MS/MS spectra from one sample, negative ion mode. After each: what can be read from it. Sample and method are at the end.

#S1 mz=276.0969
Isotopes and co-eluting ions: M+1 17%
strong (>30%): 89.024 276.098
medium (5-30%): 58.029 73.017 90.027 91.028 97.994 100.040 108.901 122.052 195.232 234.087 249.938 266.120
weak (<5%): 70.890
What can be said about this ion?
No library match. Candidate ion formulas, none certain: C6H19N3O7P-, score 0.10. RT = 173 s Collision energy 35.

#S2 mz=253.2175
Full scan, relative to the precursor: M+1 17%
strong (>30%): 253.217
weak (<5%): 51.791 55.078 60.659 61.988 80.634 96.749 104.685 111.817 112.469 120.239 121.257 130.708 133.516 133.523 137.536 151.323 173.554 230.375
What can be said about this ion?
Best ion formula, uncertain: C16H29O2-. A better scan would help confirm this. RT = 174 s Collision energy 35.

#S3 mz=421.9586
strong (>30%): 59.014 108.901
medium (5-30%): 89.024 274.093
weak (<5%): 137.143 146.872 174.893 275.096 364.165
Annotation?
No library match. Formula: undetermined. The spectrum may be mixed. RT = 174 s Collision energy 35.

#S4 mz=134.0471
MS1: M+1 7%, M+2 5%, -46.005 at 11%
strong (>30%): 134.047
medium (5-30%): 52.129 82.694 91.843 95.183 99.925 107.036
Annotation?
Ion formula C5H4N5-; adduct and structure open. RT = 174 s Collision energy 35.

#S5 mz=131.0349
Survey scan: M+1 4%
strong (>30%): 87.045 [C4H7O2- (loss of CO2)]
medium (5-30%): 52.514 57.432 63.723 70.862 71.234 92.917 114.516 118.725 131.035 [C5H7O4- (precursor)]
Annotation?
Likely formula C5H8O4 ([M-H]-, ion C5H7O4-). A better scan would help confirm this. RT = 174 s Collision energy 35.
Possible structures for C5H8O4 [M-H]- (probability): 2-hydroxy-2-methyl-3-oxobutanoic acid, CC(=O)C(C)(O)C(=O)O 0.09 | Glutaric acid, O=C(O)CCCC(=O)O 0.09 | Dimethylmalonic acid, CC(C)(C(=O)O)C(=O)O 0.08 | not listed 0.74

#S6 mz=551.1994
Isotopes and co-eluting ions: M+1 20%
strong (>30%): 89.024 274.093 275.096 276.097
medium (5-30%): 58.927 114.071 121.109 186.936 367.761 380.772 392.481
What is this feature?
The ion at 275.096 would be the monomer if this is a proton-bound dimer. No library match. Candidate ion formulas, none certain: C24H31N4O11-, score 0.32. RT = 175 s Collision energy 35.

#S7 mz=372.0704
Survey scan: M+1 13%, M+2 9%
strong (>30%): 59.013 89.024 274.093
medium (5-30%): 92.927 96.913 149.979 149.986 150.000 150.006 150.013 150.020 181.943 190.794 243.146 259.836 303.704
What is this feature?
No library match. Formula: undetermined. Precursor loses H3PO4 to 274.093. RT = 175 s Collision energy 35.

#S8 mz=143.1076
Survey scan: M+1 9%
strong (>30%): 59.014 [C2H3O2- (loss of C6H12)] 143.107 [C8H15O2- (precursor)]
weak (<5%): 50.519 60.836 62.496 63.061 63.286 67.498 69.771 95.347 114.322
Which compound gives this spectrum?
Likely formula C8H16O2 ([M-H]-, ion C8H15O2-). A better scan would help confirm this. RT = 175 s Collision energy 35.
Possible structures for C8H16O2 [M-H]- (probability): Hexyl acetate, CCCCCCOC(C)=O 0.22 | not listed 0.78

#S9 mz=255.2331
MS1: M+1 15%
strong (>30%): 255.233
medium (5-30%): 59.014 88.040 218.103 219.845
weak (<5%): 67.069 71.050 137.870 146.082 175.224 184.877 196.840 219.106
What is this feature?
Likely formula C16H32O2 ([M-H]-, ion C16H31O2-). RT = 175 s Collision energy 35.

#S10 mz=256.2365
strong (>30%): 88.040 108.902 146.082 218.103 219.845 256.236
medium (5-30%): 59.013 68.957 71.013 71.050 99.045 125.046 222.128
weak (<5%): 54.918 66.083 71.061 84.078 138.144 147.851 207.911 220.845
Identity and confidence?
Ion formula C16H31O2-; adduct and structure open. What was isolated is the M+1 isotope of that ion. The spectrum may be mixed. RT = 176 s Collision energy 35.

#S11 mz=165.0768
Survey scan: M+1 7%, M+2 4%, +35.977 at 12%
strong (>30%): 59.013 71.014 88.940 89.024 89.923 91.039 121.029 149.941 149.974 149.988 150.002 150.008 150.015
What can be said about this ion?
Ion formula C6H13O5-; adduct and structure open. Some main peaks are unassigned, so the spectrum may be mixed. RT = 176 s Collision energy 35.

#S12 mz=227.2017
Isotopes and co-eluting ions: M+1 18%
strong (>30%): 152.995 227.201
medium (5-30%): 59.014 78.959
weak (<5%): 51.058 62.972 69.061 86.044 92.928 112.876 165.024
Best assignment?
Likely formula C14H28O2 ([M-H]-, ion C14H27O2-). RT = 177 s Collision energy 35.

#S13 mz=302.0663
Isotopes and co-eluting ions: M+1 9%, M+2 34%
strong (>30%): 88.040 [C3H6NO2-] 99.008 [C4H3O3-] 100.012 152.995 [C4H6ClO4-] 258.146
medium (5-30%): 110.898 122.052 140.078 169.098 [C8H13N2O2-] 189.861 189.960 258.161
Identity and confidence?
Best ion formula, uncertain: C10H13ClN5O4-. Another ion of the same compound would help confirm this. RT = 178 s Collision energy 35.

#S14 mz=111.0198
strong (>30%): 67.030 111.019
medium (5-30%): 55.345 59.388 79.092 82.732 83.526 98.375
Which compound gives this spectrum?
Ion formula C4H3N2O2-; adduct and structure open. A better scan would help confirm this. The spectrum may be mixed. RT = 178 s Collision energy 35.

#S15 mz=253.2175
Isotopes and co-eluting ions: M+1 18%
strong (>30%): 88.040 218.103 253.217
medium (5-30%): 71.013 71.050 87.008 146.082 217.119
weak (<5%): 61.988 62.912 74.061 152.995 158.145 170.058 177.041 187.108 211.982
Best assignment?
Ion formula C16H29O2-; adduct and structure open. Some main peaks are unassigned, so the spectrum may be mixed. RT = 179 s Collision energy 35.

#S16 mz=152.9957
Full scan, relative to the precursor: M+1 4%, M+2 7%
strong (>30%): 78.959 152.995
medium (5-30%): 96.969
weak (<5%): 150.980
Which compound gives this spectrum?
Likely inorganic or metal-containing ion. RT = 180 s Collision energy 35.

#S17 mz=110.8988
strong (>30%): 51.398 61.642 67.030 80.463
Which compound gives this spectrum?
Likely inorganic or metal-containing ion. A better scan would help confirm this. RT = 180 s Collision energy 35.

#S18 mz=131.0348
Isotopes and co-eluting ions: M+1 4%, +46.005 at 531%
strong (>30%): 57.034 [C3H5O- (loss of C2H2O3)] 87.045 [C4H7O2- (loss of CO2)] 88.636 107.555
medium (5-30%): 95.547
Which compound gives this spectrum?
Ion formula C5H7O4-; adduct and structure open. RT = 180 s Collision energy 35.
Possible structures for C5H8O4 [M-H]- (probability): 2-hydroxy-2-methyl-3-oxobutanoic acid, CC(=O)C(C)(O)C(=O)O 0.13 | Dimethylmalonic acid, CC(C)(C(=O)O)C(=O)O 0.11 | not listed 0.76

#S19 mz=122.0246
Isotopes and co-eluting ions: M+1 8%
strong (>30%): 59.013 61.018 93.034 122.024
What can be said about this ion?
Best ion formula, uncertain: C6H4NO2-. A better scan would help confirm this. RT = 180 s Collision energy 35.

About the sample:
Source: Vibrio cholerae
Instrument: Thermo Fusion Orbitrap
Study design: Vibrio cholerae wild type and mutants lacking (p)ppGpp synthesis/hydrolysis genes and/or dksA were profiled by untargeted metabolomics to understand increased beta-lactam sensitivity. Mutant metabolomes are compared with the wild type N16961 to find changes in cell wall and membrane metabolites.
Strain: N16961 background
Method: hilic neg
Material: bacterial cells
Sample: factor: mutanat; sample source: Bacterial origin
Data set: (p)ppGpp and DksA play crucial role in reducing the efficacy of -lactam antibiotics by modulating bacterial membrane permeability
